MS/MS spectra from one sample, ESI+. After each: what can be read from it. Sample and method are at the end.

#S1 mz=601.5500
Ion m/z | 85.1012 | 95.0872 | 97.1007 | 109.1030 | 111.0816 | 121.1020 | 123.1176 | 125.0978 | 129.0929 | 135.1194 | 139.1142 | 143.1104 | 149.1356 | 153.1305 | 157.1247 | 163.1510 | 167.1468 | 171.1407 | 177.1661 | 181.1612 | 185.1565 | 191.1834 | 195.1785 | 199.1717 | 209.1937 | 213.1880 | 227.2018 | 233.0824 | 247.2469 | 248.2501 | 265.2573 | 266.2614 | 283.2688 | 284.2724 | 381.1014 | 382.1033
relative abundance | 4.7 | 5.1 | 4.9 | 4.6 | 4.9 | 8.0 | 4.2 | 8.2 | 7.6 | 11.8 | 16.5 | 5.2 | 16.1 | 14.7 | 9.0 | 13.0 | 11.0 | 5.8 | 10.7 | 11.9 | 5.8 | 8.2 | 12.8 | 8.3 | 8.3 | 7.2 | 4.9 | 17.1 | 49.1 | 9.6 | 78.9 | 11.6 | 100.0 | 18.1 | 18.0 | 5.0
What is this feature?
By mass alone: 129.0929 C7H13O2+, 125.0978 C8H13O+, 121.1020 C9H13+, 95.0872 C7H11+. Retention 7.2 min.

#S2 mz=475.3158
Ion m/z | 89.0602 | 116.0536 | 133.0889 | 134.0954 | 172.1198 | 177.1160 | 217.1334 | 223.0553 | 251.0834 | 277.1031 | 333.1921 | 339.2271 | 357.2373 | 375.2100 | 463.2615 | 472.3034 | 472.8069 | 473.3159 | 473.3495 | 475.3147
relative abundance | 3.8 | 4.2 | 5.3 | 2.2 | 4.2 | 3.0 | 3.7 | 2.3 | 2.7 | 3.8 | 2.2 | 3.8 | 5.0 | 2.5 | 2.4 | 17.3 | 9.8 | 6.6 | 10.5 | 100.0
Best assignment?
Tentative composition C27H43N2O5+. The call may need more than this one scan. Retention 7.2 min.

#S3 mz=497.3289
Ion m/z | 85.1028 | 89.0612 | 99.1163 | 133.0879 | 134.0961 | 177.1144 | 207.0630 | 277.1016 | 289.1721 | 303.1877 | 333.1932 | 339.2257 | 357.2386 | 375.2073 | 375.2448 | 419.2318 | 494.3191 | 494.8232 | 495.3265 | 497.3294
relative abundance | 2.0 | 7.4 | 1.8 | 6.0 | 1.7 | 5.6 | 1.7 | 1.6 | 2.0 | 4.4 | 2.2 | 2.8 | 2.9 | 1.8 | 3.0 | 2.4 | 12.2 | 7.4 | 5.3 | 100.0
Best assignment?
By mass alone: 99.1163 C7H15+, 89.0612 C4H9O2+, 85.1028 C6H13+. Retention 7.2 min.

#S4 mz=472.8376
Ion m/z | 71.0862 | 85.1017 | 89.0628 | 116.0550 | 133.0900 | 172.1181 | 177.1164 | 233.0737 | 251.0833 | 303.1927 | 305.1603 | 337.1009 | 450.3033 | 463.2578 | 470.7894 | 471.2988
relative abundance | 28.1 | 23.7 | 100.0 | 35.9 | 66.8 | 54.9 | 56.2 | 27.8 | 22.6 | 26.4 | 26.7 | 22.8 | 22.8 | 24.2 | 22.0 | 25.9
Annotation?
By mass alone: 85.1017 C6H13+, 71.0862 C5H11+. Retention 7.3 min.

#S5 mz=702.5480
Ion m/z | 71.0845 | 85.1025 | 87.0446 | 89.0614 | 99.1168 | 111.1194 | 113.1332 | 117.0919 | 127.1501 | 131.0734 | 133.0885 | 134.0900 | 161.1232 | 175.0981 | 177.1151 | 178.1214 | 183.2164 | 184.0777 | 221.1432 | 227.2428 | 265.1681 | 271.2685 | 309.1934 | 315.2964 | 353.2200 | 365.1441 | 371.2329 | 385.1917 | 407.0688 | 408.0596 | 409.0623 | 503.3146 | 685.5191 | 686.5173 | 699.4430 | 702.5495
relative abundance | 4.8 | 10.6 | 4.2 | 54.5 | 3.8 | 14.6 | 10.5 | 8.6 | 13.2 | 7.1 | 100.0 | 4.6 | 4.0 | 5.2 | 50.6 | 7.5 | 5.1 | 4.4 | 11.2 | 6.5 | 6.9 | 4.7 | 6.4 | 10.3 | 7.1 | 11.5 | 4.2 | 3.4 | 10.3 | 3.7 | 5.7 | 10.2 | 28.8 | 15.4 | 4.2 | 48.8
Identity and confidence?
Formula candidates: C39H76NO9+, score 0.29. Precursor loses NH3 to 685.5191. By mass alone: 113.1332 C8H17+, 89.0614 C4H9O2+, 85.1025 C6H13+. Retention 7.3 min.

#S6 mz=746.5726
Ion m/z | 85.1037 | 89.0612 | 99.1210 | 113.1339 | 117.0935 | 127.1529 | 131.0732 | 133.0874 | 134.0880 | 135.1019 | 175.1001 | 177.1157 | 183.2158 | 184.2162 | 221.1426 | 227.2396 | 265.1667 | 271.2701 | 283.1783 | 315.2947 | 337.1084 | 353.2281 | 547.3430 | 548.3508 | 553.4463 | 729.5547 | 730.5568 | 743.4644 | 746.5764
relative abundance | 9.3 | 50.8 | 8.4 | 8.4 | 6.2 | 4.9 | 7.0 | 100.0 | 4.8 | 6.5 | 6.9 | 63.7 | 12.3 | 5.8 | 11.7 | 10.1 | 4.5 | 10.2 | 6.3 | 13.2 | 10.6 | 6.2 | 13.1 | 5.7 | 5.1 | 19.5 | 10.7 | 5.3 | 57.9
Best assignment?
By mass alone: 113.1339 C8H17+, 89.0612 C4H9O2+. Retention 7.3 min.

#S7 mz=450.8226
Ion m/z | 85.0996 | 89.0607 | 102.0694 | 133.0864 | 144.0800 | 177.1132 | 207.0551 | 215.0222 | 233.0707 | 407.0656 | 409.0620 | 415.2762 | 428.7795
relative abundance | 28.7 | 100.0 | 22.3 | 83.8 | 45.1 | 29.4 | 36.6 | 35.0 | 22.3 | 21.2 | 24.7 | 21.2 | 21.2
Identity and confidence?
By mass alone: 89.0607 C4H9O2+, 85.0996 C6H13+. Retention 7.4 min.

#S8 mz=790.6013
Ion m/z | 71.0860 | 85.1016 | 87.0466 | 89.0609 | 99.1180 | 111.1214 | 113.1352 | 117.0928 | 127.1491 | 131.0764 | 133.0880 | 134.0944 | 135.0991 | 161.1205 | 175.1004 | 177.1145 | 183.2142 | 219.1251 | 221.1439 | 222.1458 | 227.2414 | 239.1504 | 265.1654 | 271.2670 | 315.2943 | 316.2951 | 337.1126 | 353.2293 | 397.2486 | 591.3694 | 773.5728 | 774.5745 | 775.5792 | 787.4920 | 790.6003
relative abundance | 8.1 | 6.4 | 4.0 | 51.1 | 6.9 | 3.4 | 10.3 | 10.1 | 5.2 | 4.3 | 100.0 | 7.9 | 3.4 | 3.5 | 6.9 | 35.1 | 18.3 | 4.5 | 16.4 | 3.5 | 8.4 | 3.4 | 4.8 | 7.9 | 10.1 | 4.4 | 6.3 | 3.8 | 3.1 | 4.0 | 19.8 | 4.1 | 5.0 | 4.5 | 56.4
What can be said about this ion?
Precursor loses NH3 to 773.5728. By mass alone: 127.1491 C9H19+, 117.0928 C6H13O2+, 99.1180 C7H15+, 89.0609 C4H9O2+, 85.1016 C6H13+, 71.0860 C5H11+. Retention 7.4 min.

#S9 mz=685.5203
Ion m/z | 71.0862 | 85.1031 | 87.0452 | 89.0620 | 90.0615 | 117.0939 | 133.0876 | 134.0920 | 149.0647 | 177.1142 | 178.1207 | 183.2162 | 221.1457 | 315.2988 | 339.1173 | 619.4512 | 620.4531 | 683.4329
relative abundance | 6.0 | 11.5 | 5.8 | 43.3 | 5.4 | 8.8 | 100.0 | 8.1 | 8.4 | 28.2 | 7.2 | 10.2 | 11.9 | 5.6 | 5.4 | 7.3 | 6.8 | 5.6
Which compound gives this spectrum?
By mass alone: 87.0452 C4H7O2+, 85.1031 C6H13+, 71.0862 C5H11+. Retention 7.4 min.

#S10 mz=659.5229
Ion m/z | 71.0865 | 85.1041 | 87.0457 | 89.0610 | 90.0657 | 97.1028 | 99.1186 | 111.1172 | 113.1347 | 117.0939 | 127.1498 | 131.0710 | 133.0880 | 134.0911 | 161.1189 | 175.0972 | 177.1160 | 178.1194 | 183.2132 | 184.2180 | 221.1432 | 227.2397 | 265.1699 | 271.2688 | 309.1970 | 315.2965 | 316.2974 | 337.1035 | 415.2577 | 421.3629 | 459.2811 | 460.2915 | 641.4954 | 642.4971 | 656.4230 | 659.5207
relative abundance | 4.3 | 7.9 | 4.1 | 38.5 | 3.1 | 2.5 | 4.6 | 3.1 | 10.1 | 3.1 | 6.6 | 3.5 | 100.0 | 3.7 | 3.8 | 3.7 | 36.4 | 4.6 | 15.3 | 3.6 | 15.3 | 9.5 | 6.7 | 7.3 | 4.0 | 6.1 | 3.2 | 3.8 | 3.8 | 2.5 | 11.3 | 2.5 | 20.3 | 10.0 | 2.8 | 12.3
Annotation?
By mass alone: 127.1498 C9H19+, 89.0610 C4H9O2+. Retention 7.5 min.

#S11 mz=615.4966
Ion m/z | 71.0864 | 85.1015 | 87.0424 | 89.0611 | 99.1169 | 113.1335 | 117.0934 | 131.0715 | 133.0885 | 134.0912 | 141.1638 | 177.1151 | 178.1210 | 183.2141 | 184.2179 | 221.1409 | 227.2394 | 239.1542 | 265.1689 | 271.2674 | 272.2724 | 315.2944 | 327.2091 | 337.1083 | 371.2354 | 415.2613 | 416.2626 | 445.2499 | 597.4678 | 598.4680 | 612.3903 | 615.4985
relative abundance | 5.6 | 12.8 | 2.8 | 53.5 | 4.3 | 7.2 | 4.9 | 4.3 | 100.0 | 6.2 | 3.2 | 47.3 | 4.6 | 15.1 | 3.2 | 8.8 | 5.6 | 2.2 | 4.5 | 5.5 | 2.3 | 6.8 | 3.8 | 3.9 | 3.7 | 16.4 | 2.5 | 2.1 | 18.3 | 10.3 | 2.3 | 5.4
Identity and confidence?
Precursor loses NH3 to 598.4680. By mass alone: 113.1335 C8H17+, 89.0611 C4H9O2+, 85.1015 C6H13+, 71.0864 C5H11+. Retention 7.5 min.

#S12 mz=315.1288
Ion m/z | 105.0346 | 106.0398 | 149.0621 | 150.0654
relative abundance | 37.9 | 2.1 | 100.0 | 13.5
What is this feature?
Formula candidates: C16H19N4OS+, score 0.31. Retention 7.7 min.

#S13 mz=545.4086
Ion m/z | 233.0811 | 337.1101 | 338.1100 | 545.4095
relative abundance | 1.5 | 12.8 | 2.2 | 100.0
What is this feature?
Tentative composition C28H58NaO8+. Another ion of the same compound would help confirm this. Retention 8.0 min.

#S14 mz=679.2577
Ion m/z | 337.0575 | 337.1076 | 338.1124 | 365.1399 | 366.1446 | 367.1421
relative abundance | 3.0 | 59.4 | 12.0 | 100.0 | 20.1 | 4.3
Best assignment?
Formula candidates: C33H43O15+, score 0.30; C31H44NaO15+, score 0.10. Retention 8.6 min.

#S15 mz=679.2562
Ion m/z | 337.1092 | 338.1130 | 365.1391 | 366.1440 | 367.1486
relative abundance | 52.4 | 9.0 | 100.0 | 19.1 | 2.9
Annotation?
Formula candidates: C33H43O15+, score 0.18; C40H39O10+, score 0.09. Retention 9.2 min.

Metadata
Species: Homo sapiens
Mass spectrometer: maXis
Study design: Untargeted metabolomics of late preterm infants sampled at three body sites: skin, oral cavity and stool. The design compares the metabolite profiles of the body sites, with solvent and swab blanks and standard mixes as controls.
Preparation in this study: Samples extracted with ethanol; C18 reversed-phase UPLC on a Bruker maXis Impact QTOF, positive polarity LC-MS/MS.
Method: C18 RP-UPLC maXis Impact positive mode
Material: feces
Clinical group: healthy late preterm infant
Repository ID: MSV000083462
